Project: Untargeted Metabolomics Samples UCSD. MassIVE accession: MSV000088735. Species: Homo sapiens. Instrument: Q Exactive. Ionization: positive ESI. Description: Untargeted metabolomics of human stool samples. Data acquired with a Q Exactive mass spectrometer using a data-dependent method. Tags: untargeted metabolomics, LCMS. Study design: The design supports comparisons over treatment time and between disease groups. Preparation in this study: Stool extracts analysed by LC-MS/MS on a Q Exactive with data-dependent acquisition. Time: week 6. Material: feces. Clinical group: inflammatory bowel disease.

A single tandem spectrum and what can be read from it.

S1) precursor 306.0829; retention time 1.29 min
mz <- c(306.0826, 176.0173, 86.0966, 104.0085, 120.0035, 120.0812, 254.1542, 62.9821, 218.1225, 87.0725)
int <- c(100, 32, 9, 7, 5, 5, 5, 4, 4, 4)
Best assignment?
Formula candidates: C15H17ClN3S+ (54% of fragment height). If right, neutral C15H16ClN3S, [M+H]+. Under C15H17ClN3S+: peaks explained: 120.0812 C8H10N+, 86.0966 C5H12N+.
